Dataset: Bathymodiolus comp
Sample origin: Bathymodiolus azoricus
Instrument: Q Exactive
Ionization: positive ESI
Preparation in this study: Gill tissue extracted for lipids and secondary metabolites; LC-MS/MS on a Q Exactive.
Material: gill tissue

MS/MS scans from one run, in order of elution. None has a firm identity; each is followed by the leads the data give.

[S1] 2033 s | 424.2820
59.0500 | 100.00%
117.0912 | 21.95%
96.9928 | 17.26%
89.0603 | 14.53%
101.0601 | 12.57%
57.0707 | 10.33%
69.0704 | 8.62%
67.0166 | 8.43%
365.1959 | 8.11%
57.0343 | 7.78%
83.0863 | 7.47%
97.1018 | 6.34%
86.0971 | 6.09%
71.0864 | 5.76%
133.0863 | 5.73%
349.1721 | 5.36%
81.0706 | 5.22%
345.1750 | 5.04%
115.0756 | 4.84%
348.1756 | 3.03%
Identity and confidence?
By mass alone: 133.0863 C6H13O3+, 117.0912 C6H13O2+, 101.0601 C5H9O2+, 97.1018 C7H13+, 89.0603 C4H9O2+, 86.0971 C5H12N+, 83.0863 C6H11+, 81.0706 C6H9+, 69.0704 C5H9+.

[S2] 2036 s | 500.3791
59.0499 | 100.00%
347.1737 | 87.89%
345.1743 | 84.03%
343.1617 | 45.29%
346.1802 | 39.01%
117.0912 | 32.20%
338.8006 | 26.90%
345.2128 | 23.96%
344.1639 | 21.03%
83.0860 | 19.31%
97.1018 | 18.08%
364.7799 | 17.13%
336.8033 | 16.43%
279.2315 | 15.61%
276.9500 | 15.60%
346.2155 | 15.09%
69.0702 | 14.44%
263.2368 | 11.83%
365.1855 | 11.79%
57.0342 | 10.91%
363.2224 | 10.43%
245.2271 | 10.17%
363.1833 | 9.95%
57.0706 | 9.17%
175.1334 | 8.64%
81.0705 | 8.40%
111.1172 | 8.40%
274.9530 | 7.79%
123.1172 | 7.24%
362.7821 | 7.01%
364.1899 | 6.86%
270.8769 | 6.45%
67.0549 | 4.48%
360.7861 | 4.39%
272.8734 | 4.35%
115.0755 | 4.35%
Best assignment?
Likely PPG (8), CC(O)COC(C)COC(C)COC(C)COC(C)COC(C)COC(C)COC(C)CO (C24H50O9, [M+NH4]+). Some main peaks are unassigned, so the spectrum may be mixed.

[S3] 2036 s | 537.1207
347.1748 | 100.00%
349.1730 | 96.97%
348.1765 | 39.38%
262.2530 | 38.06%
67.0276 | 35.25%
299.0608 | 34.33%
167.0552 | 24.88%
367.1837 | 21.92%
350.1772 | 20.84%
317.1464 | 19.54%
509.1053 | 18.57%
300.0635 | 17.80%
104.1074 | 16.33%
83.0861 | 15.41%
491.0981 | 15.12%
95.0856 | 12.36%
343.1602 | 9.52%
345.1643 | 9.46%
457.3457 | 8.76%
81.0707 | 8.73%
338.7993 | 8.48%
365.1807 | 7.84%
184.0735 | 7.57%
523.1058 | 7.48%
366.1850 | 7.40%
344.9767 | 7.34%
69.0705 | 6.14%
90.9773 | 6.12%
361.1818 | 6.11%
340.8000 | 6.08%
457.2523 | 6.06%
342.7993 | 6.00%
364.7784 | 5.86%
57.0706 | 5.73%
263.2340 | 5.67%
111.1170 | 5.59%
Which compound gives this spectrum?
By mass alone: 111.1170 C8H15+, 104.1074 C5H14NO+, 95.0856 C7H11+, 83.0861 C6H11+, 81.0707 C6H9+, 69.0705 C5H9+, 57.0706 C4H9+. Possible markers: 104.1074 (choline).

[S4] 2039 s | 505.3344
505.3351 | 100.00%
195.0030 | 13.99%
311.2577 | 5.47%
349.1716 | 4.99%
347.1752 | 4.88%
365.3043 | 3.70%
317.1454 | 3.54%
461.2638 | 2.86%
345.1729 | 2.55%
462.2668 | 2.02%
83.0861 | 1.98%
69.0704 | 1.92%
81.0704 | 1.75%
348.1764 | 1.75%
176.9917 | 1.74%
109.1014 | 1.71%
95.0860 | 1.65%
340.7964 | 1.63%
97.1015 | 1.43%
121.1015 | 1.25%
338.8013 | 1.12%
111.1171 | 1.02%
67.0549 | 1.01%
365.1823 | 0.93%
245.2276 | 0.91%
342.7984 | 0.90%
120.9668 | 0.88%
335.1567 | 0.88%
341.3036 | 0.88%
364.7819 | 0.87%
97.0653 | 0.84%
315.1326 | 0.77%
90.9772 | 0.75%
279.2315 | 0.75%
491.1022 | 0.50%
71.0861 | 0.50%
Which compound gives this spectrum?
Best ion formula, uncertain: C24H50NaO9+. Another ion of the same compound would help confirm this.

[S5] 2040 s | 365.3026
365.3030 | 100.00% "precursor"
266.2477 | 20.81%
304.2222 | 18.44%
347.1742 | 18.05%
101.0601 | 17.87% "C5H9O2+"
57.0708 | 16.43% "C4H9+"
69.0706 | 15.31% "C5H9+"
317.1469 | 14.04%
95.0861 | 13.44% "C7H11+"
345.1573 | 12.85%
338.7995 | 12.73%
71.0863 | 12.04% "C5H11+"
81.0705 | 11.17% "C6H9+"
83.0860 | 10.42% "C6H11+"
97.1017 | 9.22% "C7H13+"
111.1172 | 7.93% "C8H15+"
109.1014 | 7.68% "C8H13+"
85.1016 | 7.31% "C6H13+"
348.1775 | 6.77%
121.1015 | 6.76% "C9H13+"
144.9976 | 6.76%
89.0602 | 6.76%
123.1170 | 6.29% "C9H15+"
270.8779 | 5.69%
274.8733 | 5.63%
59.0500 | 5.40% "C3H7O+"
115.0757 | 5.28% "C6H11O2+"
90.9771 | 4.84%
67.0549 | 3.02% "C5H7+"
349.1740 | 2.89%
55.0550 | 2.86% "C4H7+"
315.1300 | 2.74%
346.1610 | 2.47%
303.2278 | 2.43%
335.1561 | 2.33%
97.0653 | 2.31% "C6H9O+"
Annotation?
Best ion formula, uncertain: C21H42NaO3+. Confidence 0.59.

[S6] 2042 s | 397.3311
383.2273 | 100.00%
69.0706 | 58.15% "C5H9+"
111.1172 | 46.09% "C8H15+"
109.1015 | 37.74% "C8H13+"
95.0861 | 34.40% "C7H11+"
317.1456 | 34.28%
81.0705 | 31.71% "C6H9+"
339.2201 | 30.93%
397.3361 | 24.46% "precursor"
57.0706 | 23.14% "C4H9+"
83.0861 | 22.62% "C6H11+"
71.0862 | 19.21% "C5H11+"
59.0500 | 18.96% "C3H7O+"
121.1015 | 18.79% "C9H13+"
144.9973 | 16.91%
123.1173 | 15.22% "C9H15+"
97.1017 | 15.05% "C7H13+"
384.2289 | 14.37%
379.3342 | 13.44%
85.1019 | 13.21% "C6H13+"
135.1171 | 11.65% "C10H15+"
342.7968 | 11.01%
161.1320 | 10.56% "C12H17+"
287.2740 | 10.49% "C21H35+ (C3H10O4 lost)"
305.2849 | 10.22% "C21H37O+ (C3H8O3 lost)"
149.1327 | 9.49% "C11H17+"
147.1167 | 9.47% "C11H15+"
215.1797 | 9.43% "C16H23+ (C8H22O4 lost)"
55.0550 | 9.38% "C4H7+"
155.0497 | 8.76%
321.2106 | 8.65%
66.9117 | 8.53%
133.1014 | 8.38% "C10H13+"
119.0861 | 8.36% "C9H11+"
67.0549 | 8.34% "C5H7+"
302.8673 | 8.14%
Annotation?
Ion C24H45O4+, likely [M+H]+ of C24H44O4; structure open. Confidence 0.78.

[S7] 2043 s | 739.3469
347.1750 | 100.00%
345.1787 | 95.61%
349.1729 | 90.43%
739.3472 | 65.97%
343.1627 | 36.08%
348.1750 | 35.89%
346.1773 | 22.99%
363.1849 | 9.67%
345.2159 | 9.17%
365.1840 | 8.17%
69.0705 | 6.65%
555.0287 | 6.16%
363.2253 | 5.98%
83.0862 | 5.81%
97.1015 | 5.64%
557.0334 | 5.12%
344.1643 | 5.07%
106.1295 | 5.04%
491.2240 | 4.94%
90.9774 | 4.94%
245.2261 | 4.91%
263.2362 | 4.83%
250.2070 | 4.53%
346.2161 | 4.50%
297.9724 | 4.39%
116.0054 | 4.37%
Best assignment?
By mass alone: 97.1015 C7H13+, 83.0862 C6H11+, 69.0705 C5H9+.

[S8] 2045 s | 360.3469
97.1016 | 100.00% "C7H13+"
83.0861 | 94.87% "C6H11+"
75.0447 | 86.57% "C3H7O2+"
69.0706 | 72.31% "C5H9+"
93.0551 | 71.19% "C3H9O3+"
57.0343 | 60.60% "C3H5O+"
57.0707 | 58.15% "C4H9+"
111.1172 | 57.57% "C8H15+"
347.2426 | 49.56%
71.0861 | 41.87% "C5H11+"
81.0704 | 37.45% "C6H9+"
95.0861 | 34.50% "C7H11+"
300.2528 | 28.86%
85.1017 | 25.98% "C6H13+"
333.2498 | 25.66%
329.2333 | 25.49%
55.0551 | 23.49% "C4H7+"
329.1931 | 21.53%
317.1461 | 19.69%
109.1016 | 16.48% "C8H13+"
334.8070 | 16.10%
125.1331 | 15.67% "C9H17+"
298.3011 | 14.95%
67.0548 | 14.34% "C5H7+"
123.1172 | 13.81% "C9H15+"
357.1508 | 7.13%
91.0548 | 7.07% "C7H7+"
185.0581 | 7.06%
107.0857 | 7.02% "C8H11+"
98.9845 | 6.80%
121.1014 | 6.58% "C9H13+"
90.9772 | 6.44%
213.0214 | 6.34%
135.1168 | 6.24% "C10H15+"
270.8766 | 5.92%
315.1294 | 5.83%
What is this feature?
Ion C21H46NO3+, likely [M+NH4]+ of C21H42O3; structure open. Confidence 0.80.

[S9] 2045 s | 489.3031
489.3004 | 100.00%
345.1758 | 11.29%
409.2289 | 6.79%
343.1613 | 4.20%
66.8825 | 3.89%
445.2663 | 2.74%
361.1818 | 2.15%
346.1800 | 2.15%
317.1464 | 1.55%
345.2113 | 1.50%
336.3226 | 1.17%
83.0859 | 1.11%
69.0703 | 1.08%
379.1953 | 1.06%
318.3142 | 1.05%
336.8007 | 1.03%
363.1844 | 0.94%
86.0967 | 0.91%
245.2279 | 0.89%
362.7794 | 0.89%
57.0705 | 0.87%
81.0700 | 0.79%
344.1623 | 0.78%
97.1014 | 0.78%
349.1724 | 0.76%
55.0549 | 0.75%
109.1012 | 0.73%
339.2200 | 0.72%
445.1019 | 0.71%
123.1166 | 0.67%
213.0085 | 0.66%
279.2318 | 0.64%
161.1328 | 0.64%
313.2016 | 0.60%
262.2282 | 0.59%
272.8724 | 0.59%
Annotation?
By mass alone: 161.1328 C12H17+, 109.1012 C8H13+, 97.1014 C7H13+, 86.0967 C5H12N+, 83.0859 C6H11+, 81.0700 C6H9+, 69.0703 C5H9+, 57.0705 C4H9+, 55.0549 C4H7+.

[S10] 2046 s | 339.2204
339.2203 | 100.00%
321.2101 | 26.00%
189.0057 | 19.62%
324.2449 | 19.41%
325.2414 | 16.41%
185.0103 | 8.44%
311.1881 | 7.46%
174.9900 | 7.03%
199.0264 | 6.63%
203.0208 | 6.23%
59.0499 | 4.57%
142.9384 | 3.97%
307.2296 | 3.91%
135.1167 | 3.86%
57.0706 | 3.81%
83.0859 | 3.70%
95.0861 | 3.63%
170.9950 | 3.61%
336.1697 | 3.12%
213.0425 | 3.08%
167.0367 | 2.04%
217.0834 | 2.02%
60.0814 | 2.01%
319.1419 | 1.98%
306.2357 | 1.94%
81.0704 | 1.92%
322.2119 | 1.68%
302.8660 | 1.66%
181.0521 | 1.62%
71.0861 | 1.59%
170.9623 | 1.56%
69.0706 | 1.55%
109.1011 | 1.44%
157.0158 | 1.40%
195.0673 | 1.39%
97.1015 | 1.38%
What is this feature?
Mass differences fit H2O to 321.2101. By mass alone: 135.1167 C10H15+, 109.1011 C8H13+, 97.1015 C7H13+, 95.0861 C7H11+, 83.0859 C6H11+, 81.0704 C6H9+, 71.0861 C5H11+, 69.0706 C5H9+, 60.0814 C3H10N+, 59.0499 C3H7O+, 57.0706 C4H9+.

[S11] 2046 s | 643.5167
500.4827 | 100.00% "C34H62NO+ (C2H10NO4P lost)"
262.2526 | 53.91%
361.1810 | 31.64%
518.4931 | 21.13% "C34H64NO2+ (C2H8NO3P lost)"
301.1413 | 17.80%
280.2635 | 16.76% "C18H34NO+"
501.4883 | 13.21%
81.0703 | 11.71% "C6H9+"
59.0499 | 9.86% "C3H7O+"
95.0859 | 7.47% "C7H11+"
66.9306 | 7.40%
349.1724 | 7.30%
69.0704 | 7.08% "C5H9+"
67.0548 | 5.96% "C5H7+"
345.1762 | 5.73%
83.0859 | 5.62% "C6H11+"
365.3010 | 5.55%
109.1016 | 5.20% "C8H13+"
362.1840 | 4.98%
66.9345 | 3.74%
263.2572 | 3.14%
519.4930 | 3.11%
256.2642 | 3.03%
What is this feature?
Tentatively CCCCCCCCCC=CCCC=CC(O)C(COP(=O)(O)CCN)NC(=O)CCCCCCCCCCCCCCC or a related isomer (C36H71N2O5P, [M+H]+). Class: Sphingolipids. Confidence 0.52.
Ranked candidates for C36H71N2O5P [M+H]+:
- CCCCCCCCCC=CCCC=CC(O)C(COP(=O)(O)CCN)NC(=O)CCCCCCCCCCCCCCC (37%)
- not listed (63%)

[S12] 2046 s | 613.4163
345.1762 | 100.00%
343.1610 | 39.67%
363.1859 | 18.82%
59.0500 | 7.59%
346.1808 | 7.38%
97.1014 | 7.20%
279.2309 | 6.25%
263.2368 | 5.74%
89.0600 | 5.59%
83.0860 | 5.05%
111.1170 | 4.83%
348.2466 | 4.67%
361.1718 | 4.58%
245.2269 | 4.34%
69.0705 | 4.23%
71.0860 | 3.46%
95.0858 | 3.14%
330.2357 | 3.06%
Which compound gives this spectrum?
By mass alone: 97.1014 C7H13+, 89.0600 C4H9O2+, 83.0860 C6H11+.

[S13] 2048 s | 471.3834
59.0499 | 100.00% "C3H7O+"
109.1017 | 95.54% "C8H13+"
69.0706 | 83.22% "C5H9+"
81.0706 | 82.77% "C6H9+"
95.0859 | 77.33% "C7H11+"
439.3561 | 72.82%
397.2073 | 69.26%
121.1015 | 58.61% "C9H13+"
329.2477 | 56.53% "C22H33O2+ (C9H18O lost)"
135.1168 | 52.57% "C10H15+"
90.9770 | 50.10%
83.0861 | 47.05% "C6H11+"
289.2167 | 40.40% "C19H29O2+ (C12H22O lost)"
57.0706 | 39.65% "C4H9+"
123.1172 | 38.12% "C9H15+"
203.1799 | 37.20% "C15H23+"
471.3839 | 36.81% "precursor"
317.1455 | 35.64%
345.1767 | 34.53%
149.1324 | 34.33% "C11H17+"
379.1971 | 32.95%
87.0447 | 30.27% "C4H7O2+"
315.2311 | 20.40%
104.1074 | 20.15%
315.1305 | 19.95%
97.1015 | 19.50% "C7H13+"
147.1169 | 19.03% "C11H15+"
335.1567 | 17.31%
133.1011 | 16.91% "C10H13+"
93.0705 | 16.52% "C7H9+"
145.1012 | 16.41% "C11H13+"
119.0856 | 16.18% "C9H11+"
137.1323 | 15.82% "C10H17+"
89.0604 | 14.49%
189.1280 | 14.43% "C13H17O+"
161.1324 | 14.23% "C12H17+"
Annotation?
Ion C31H51O3+, likely [M+H]+ of C31H50O3; structure open. Confidence 0.83.

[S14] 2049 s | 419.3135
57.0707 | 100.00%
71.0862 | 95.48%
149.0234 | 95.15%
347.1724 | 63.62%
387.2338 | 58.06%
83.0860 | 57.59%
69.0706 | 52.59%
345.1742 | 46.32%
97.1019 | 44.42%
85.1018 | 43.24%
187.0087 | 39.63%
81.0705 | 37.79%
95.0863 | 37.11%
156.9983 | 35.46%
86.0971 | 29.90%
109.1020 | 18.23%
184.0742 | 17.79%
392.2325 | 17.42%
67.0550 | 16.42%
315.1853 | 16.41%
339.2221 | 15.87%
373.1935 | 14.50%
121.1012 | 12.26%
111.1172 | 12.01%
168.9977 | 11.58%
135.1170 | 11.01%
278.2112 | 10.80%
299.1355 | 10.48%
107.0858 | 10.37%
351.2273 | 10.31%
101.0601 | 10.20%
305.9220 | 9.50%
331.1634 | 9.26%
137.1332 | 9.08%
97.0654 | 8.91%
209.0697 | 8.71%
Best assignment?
By mass alone: 137.1332 C10H17+, 135.1170 C10H15+, 121.1012 C9H13+, 111.1172 C8H15+, 109.1020 C8H13+, 107.0858 C8H11+, 101.0601 C5H9O2+, 97.1019 C7H13+, 97.0654 C6H9O+, 95.0863 C7H11+, 86.0971 C5H12N+, 85.1018 C6H13+, 83.0860 C6H11+, 81.0705 C6H9+, 71.0862 C5H11+, 69.0706 C5H9+.

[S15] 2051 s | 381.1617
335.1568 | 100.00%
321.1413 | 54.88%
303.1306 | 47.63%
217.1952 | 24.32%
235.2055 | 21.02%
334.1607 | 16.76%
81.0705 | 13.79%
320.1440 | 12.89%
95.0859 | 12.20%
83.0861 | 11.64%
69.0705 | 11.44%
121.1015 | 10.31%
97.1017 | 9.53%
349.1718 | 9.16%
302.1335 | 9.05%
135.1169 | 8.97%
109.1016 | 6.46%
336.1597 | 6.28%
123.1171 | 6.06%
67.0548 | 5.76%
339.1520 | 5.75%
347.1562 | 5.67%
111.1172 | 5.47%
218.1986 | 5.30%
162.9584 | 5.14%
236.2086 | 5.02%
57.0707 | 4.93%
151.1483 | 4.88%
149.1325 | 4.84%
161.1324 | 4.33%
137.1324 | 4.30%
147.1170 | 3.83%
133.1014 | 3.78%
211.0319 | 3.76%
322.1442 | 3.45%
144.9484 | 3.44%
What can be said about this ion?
Mass differences fit CH2O2 to 335.1568, C2H4O2 to 321.1413. Formula candidates: C13H25N4O9+ 0.61; C22H22FN2O3+ 0.16. Top candidate: [M+H]+ of C13H24N4O9. If C13H25N4O9+: assigned ions: 339.1520 C11H23N4O8+, 335.1568 C12H23N4O7+, 321.1413 C11H21N4O7+, 303.1306 C11H19N4O6+, 151.1483 C11H19+, 149.1325 C11H17+, 137.1324 C10H17+, 135.1169 C10H15+, 123.1171 C9H15+, 121.1015 C9H13+, 111.1172 C8H15+, 109.1016 C8H13+, 97.1017 C7H13+, 95.0859 C7H11+, 83.0861 C6H11+, 81.0705 C6H9+, 69.0705 C5H9+, 67.0548 C5H7+, 57.0707 C4H9+.

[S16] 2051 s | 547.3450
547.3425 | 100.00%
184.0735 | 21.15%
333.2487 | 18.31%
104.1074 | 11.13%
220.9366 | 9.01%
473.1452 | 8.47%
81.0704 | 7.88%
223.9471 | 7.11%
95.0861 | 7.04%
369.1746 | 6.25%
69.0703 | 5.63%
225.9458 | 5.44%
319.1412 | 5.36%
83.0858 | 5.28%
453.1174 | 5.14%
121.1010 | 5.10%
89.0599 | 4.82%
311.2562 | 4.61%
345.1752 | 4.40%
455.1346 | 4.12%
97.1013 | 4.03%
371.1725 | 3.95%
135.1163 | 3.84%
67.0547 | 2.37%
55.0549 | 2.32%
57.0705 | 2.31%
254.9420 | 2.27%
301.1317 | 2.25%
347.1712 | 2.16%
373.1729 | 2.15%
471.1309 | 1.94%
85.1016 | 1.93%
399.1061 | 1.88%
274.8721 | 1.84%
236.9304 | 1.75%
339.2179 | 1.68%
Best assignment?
By mass alone: 121.1010 C9H13+, 104.1074 C5H14NO+, 97.1013 C7H13+, 95.0861 C7H11+, 89.0599 C4H9O2+, 85.1016 C6H13+, 83.0858 C6H11+, 81.0704 C6H9+, 69.0703 C5H9+, 67.0547 C5H7+, 57.0705 C4H9+, 55.0549 C4H7+. Possible markers: 104.1074 (choline), 89.0599 (polyethylene glycol unit).
